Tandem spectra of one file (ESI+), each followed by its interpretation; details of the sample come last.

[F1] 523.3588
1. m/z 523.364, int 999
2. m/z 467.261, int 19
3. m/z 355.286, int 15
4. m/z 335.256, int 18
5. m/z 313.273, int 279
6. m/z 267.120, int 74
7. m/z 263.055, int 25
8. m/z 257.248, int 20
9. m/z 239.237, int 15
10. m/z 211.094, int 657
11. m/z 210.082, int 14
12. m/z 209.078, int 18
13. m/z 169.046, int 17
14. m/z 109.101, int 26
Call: No formula scored well. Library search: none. tR 7.0 min.

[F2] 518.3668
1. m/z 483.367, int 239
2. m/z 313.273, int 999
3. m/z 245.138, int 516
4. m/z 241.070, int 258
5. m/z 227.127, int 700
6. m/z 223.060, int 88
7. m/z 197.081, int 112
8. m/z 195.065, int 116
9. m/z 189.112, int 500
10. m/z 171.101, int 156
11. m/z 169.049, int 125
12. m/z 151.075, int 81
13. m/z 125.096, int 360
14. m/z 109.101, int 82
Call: Fragments with one fitting formula: 171.101 C9H15O3+, 125.096 C8H13O+, 109.101 C8H13+. No formula scored well. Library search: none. tR 7.1 min.

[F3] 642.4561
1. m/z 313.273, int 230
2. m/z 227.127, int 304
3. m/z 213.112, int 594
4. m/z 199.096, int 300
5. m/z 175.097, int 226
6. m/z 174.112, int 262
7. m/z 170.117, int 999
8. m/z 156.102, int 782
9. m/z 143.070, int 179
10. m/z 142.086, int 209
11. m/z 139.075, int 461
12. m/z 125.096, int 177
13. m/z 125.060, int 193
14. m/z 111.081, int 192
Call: Fragments with one fitting formula: 174.112 C8H16NO3+, 170.117 C9H16NO2+, 156.102 C8H14NO2+, 143.070 C7H11O3+, 142.086 C7H12NO2+, 125.096 C8H13O+, 125.060 C7H9O2+, 111.081 C7H11O+. No formula scored well. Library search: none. tR 7.1 min.

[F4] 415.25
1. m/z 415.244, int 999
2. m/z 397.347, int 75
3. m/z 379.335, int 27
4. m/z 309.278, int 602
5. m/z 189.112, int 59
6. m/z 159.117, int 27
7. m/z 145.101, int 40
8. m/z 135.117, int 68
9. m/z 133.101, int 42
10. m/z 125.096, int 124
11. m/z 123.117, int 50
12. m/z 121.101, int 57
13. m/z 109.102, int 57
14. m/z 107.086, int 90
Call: Fragments with one fitting formula: 145.101 C11H13+, 135.117 C10H15+, 133.101 C10H13+, 125.096 C8H13O+, 123.117 C9H15+, 121.101 C9H13+, 109.102 C8H13+, 107.086 C8H11+. No formula scored well. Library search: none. tR 7.1 min.

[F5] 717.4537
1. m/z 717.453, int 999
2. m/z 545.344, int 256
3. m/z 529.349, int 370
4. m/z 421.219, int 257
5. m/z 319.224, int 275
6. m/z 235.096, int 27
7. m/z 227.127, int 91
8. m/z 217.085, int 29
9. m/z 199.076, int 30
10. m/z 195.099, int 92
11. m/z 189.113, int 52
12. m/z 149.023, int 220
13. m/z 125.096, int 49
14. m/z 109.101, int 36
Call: Fragments with one fitting formula: 125.096 C8H13O+, 109.101 C8H13+. No formula scored well. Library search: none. tR 7.1 min.

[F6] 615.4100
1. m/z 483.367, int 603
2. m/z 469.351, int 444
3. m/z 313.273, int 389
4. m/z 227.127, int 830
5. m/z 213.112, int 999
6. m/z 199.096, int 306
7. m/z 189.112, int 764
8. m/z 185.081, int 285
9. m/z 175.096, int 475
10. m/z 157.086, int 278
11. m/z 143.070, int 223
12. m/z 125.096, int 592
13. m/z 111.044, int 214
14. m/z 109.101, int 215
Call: Fragments with one fitting formula: 157.086 C8H13O3+, 143.070 C7H11O3+, 125.096 C8H13O+, 111.044 C6H7O2+, 109.101 C8H13+. No formula scored well. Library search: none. tR 7.1 min.

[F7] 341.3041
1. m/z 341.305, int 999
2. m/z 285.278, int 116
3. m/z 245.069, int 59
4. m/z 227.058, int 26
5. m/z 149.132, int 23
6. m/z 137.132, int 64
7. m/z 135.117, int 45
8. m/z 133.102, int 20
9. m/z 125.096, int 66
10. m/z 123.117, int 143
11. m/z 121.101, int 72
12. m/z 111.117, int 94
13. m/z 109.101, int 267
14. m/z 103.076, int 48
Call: Fragments with one fitting formula: 137.132 C10H17+, 135.117 C10H15+, 133.102 C10H13+, 125.096 C8H13O+, 123.117 C9H15+, 121.101 C9H13+, 111.117 C8H15+, 109.101 C8H13+, 103.076 C5H11O2+. No formula scored well. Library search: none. tR 7.1 min.

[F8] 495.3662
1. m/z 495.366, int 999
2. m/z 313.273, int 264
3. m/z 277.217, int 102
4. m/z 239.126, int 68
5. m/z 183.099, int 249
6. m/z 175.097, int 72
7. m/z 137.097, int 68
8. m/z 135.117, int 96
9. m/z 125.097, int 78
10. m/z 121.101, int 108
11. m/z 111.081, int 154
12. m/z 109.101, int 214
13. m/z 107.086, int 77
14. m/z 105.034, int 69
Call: Fragments with one fitting formula: 135.117 C10H15+, 125.097 C8H13O+, 121.101 C9H13+, 111.081 C7H11O+, 109.101 C8H13+. No formula scored well. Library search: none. tR 7.1 min.

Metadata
The study covers: Homo sapiens, Felis catus
Instrument: qExactive
Study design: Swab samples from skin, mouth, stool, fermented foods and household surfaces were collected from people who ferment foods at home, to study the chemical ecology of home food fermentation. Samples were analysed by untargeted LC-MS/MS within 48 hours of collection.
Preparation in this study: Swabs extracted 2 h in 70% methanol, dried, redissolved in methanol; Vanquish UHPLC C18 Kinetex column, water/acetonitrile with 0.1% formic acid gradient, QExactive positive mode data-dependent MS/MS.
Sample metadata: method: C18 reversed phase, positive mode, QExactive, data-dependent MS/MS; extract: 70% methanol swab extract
Data set: Fermentation Festival Samples GNPS
